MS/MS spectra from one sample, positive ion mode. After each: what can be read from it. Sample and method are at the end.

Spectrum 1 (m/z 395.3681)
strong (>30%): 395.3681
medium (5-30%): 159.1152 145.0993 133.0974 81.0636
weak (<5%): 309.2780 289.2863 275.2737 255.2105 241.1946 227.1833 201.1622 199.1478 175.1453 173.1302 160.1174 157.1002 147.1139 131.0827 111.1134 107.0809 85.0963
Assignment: Tentative composition C29H47+. Likely class: Steroids and steroid derivatives. (p = 0.88). RT = 314 s.
Structure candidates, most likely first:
  Ikshusterol, CCC(CCC(C)C1CCC2C3C(O)C=C4CC(O)CCC4(C)C3CCC12C)C(C)C as [M+H-2H2O]+ 19%
  Stigmast-4-ene-3,6-diol, CCC(CCC(C)C1CCC2C3CC(O)C4=CC(O)CCC4(C)C3CCC12C)C(C)C as [M+H-2H2O]+ 4%
  CCC(CCC(C)C1CCC2C3C=CC4=CC=CCC4(C)C3CCC12C)C(C)C as [M+H]+ 4%
  none of these 73%
Peaks:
  145.0993 = C11H13+
  157.1002 = C12H13+
  159.1152 = C12H15+
  173.1302 = C13H17+
  199.1478 = C15H19+ (loss of C14H28)
  201.1622 = C15H21+ (loss of C14H26)
  241.1946 = C18H25+ (loss of C11H22)
  255.2105 = C19H27+ (loss of C10H20)
  275.2737 = C20H35+ (loss of C9H12)
  289.2863 = C21H37+ (loss of C8H10)
  395.3681 = C29H47+ (precursor)

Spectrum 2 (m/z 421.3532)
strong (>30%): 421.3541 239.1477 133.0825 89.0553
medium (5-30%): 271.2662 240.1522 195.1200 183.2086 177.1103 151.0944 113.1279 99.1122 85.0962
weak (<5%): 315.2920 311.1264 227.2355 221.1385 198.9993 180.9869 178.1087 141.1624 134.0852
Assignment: C23H49O6+; most likely C23H48O6 as [M+H]+. No structure assigned. A better scan would help confirm this. (p = 0.86). RT = 300 s.
Structure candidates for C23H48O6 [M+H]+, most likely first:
  2-[2-[2-[2-(2-tridecoxyethoxy)ethoxy]ethoxy]ethoxy]ethanol, CCCCCCCCCCCCCOCCOCCOCCOCCOCCO 32%
  CCCCCCCC(CCCCC)OCCOCCOCCOCCOCCO 4%
  CCCCCCCCC(CCCC)OCCOCCOCCOCCOCCO 4%
  none of these 60%
Peaks:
  151.0944 = C6H15O4+
  183.2086 = C13H27+
  195.1200 = C8H19O5+
  239.1477 = C10H23O6+ (loss of C13H26)
  421.3541 = C23H49O6+ (precursor)

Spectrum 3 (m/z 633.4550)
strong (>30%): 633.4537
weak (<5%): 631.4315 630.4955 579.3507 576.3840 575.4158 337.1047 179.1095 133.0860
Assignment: Tentative composition C32H66NaO10+. This ion alone may not settle the call. RT = 299 s

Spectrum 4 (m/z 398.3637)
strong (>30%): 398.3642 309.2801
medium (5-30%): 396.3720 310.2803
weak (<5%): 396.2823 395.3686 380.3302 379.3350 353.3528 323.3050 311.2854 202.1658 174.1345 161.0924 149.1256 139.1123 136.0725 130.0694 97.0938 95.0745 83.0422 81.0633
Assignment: Tentative composition C24H48NO3+. A better scan would help confirm this. (p = 0.73). RT = 316 s.
Peaks:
  309.2801 = C20H37O2+ (loss of C4H11NO)
  398.3642 = C24H48NO3+ (precursor)

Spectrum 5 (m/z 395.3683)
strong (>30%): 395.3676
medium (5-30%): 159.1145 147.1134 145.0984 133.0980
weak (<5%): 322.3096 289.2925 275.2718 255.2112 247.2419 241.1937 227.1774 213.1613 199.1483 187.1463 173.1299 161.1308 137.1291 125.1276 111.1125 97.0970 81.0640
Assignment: Tentative composition C29H47+. RT = 310 s

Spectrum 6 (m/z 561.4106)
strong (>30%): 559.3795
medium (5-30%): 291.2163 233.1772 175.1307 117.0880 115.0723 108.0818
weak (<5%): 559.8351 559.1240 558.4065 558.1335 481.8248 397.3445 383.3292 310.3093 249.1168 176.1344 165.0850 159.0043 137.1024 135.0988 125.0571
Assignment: Tentative composition C34H57O6+. A better scan would help confirm this. Much of the strong signal is not assigned to this ion. RT = 317 s

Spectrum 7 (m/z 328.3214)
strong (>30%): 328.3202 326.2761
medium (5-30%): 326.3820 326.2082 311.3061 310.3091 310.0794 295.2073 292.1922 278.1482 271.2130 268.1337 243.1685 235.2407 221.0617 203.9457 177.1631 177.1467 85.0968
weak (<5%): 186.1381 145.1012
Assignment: Composition C20H42NO2+; not identified further. A better scan would help confirm this. RT = 321 s

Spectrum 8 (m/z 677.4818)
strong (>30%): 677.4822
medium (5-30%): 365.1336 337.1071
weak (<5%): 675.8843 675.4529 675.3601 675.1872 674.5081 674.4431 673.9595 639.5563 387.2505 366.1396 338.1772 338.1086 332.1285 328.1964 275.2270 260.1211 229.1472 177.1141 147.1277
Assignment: Tentative composition C34H70NaO11+. This ion alone may not settle the call. RT = 316 s

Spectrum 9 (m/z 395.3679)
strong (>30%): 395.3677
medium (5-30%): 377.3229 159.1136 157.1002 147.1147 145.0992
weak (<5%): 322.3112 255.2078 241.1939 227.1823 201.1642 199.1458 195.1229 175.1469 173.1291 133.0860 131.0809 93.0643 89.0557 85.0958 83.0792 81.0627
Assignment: Tentative composition C29H47+. RT = 308 s

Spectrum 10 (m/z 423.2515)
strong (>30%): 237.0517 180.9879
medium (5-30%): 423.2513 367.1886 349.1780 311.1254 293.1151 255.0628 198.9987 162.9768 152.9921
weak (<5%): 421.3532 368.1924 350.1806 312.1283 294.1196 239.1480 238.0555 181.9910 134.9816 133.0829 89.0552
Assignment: [M+H]+ of C20H39O7P, probably dibutyl 2-dibutoxyphosphorylbutanedioate, CCCCOC(=O)CC(C(=O)OCCCC)P(=O)(OCCCC)OCCCC. (p = 0.76). RT = 297 s.
Structure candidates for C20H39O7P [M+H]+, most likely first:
  dibutyl 2-dibutoxyphosphorylbutanedioate, CCCCOC(=O)CC(C(=O)OCCCC)P(=O)(OCCCC)OCCCC 76%
  none of these 24%
Peaks:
  162.9768 = C4H4O5P+
  180.9879 = C4H6O6P+
  198.9987 = C4H8O7P+
  237.0517 = C8H14O6P+ (loss of C12H26O)
  255.0628 = C8H16O7P+ (loss of C12H24)
  293.1151 = C12H22O6P+ (loss of C8H18O)
  311.1254 = C12H24O7P+ (loss of C8H16)
  349.1780 = C16H30O6P+ (loss of C4H10O)
  367.1886 = C16H32O7P+ (loss of C4H8)
  423.2513 = C20H40O7P+ (precursor)

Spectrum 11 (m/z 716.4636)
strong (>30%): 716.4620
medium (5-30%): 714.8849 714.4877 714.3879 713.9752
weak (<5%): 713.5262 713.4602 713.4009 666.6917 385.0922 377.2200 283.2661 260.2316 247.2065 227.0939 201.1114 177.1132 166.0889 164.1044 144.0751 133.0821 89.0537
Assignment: Tentative composition C34H70NO12S+. A better scan would help confirm this. RT = 325 s

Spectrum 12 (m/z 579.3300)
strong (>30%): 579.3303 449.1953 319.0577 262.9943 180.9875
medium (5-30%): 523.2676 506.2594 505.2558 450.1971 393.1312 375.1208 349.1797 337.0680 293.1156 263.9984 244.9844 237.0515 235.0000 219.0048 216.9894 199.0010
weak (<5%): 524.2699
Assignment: Tentative composition C28H52O10P+. (p = 0.67). RT = 318 s.
Peaks:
  180.9875 = C4H6O6P+
  216.9894 = C7H6O6P+
  244.9844 = C8H6O7P+
  337.0680 = C12H18O9P+
  393.1312 = C16H26O9P+ (loss of C12H26O)
  449.1953 = C20H34O9P+ (loss of C8H18O)
  505.2558 = C24H42O9P+ (loss of C4H10O)
  523.2676 = C24H44O10P+ (loss of C4H8)
  579.3303 = C28H52O10P+ (precursor)

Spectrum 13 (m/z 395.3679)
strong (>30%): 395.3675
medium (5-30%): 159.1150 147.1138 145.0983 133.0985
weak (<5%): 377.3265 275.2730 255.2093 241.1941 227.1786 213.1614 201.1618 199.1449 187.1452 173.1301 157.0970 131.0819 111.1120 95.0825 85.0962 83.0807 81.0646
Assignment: Tentative composition C29H47+. A better scan would help confirm this. RT = 309 s

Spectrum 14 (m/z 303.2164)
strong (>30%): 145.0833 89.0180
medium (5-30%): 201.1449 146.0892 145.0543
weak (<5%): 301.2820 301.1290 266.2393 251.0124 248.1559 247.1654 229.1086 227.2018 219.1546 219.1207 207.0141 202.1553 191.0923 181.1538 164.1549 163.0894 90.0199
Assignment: Composition C16H31O5+; not identified further. A better scan would help confirm this. Much of the strong signal is not assigned to this ion. RT = 297 s

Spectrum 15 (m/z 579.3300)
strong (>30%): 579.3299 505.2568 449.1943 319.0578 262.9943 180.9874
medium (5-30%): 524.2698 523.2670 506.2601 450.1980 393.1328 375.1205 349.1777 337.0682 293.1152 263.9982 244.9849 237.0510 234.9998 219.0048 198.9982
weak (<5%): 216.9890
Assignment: Tentative composition C28H52O10P+. (p = 0.67). RT = 319 s.
Peaks:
  180.9874 = C4H6O6P+
  198.9982 = C4H8O7P+
  216.9890 = C7H6O6P+
  237.0510 = C8H14O6P+
  244.9849 = C8H6O7P+
  337.0682 = C12H18O9P+
  349.1777 = C16H30O6P+
  393.1328 = C16H26O9P+ (loss of C12H26O)
  449.1943 = C20H34O9P+ (loss of C8H18O)
  505.2568 = C24H42O9P+ (loss of C4H10O)
  523.2670 = C24H44O10P+ (loss of C4H8)
  579.3299 = C28H52O10P+ (precursor)

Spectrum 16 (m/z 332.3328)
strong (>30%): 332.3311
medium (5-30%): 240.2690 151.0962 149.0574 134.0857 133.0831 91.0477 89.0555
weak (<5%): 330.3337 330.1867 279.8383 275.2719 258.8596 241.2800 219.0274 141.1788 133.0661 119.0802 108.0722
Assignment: Composition C23H42N+; not identified further. RT = 307 s

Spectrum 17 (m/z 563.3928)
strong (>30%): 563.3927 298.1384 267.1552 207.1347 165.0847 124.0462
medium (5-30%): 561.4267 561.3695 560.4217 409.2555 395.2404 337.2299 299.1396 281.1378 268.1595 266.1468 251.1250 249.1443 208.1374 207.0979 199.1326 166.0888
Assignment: Tentative composition C31H56NaO7+. (p = 0.53). RT = 328 s.
Peaks:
  199.1326 = C11H19O3+
  207.0979 = C10H16NaO3+
  207.1347 = C11H20NaO2+
  249.1443 = C13H22NaO3+
  281.1378 = C15H21O5+
  337.2299 = C18H34NaO4+
  563.3927 = C31H56NaO7+ (precursor)

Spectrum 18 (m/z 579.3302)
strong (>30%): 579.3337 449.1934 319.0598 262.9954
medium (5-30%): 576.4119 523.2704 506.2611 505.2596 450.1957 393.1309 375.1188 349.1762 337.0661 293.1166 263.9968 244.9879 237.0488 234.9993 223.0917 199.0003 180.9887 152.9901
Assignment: Tentative composition C28H52O10P+. RT = 320 s

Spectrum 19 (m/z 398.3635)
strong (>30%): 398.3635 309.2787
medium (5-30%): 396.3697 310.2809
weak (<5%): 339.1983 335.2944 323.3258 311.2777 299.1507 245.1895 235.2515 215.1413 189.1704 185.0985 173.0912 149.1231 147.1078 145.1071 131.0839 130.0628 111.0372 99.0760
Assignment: Tentative composition C24H48NO3+. A better scan would help confirm this. (p = 0.73). RT = 317 s.
Peaks:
  309.2787 = C20H37O2+ (loss of C4H11NO)
  398.3635 = C24H48NO3+ (precursor)

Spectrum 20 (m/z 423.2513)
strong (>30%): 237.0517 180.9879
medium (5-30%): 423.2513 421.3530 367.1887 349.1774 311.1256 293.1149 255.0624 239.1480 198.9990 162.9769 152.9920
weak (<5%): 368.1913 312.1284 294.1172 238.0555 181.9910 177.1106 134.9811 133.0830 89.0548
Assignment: [M+H]+ of C20H39O7P, probably dibutyl 2-dibutoxyphosphorylbutanedioate, CCCCOC(=O)CC(C(=O)OCCCC)P(=O)(OCCCC)OCCCC. (p = 0.76). RT = 296 s.
Structure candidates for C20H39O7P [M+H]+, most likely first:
  dibutyl 2-dibutoxyphosphorylbutanedioate, CCCCOC(=O)CC(C(=O)OCCCC)P(=O)(OCCCC)OCCCC 76%
  none of these 24%
Peaks:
  162.9769 = C4H4O5P+
  180.9879 = C4H6O6P+
  198.9990 = C4H8O7P+
  237.0517 = C8H14O6P+ (loss of C12H26O)
  255.0624 = C8H16O7P+ (loss of C12H24)
  293.1149 = C12H22O6P+ (loss of C8H18O)
  311.1256 = C12H24O7P+ (loss of C8H16)
  349.1774 = C16H30O6P+ (loss of C4H10O)
  367.1887 = C16H32O7P+ (loss of C4H8)
  423.2513 = C20H40O7P+ (precursor)

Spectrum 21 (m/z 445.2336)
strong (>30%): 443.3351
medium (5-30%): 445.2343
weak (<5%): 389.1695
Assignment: Tentative composition C20H39NaO7P+. A better scan would help confirm this. Much of the strong signal is not assigned to this ion. RT = 298 s

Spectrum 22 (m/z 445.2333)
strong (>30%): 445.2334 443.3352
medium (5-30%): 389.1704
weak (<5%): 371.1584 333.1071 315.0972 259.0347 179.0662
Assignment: Tentative composition C20H39NaO7P+. Much of the strong signal is not assigned to this ion. RT = 297 s

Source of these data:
Organism or sample type: Homo sapiens
Mass spectrometer: maXis
Clinical group: healthy
Material: skin
Title: DrugMetabolism
Keywords: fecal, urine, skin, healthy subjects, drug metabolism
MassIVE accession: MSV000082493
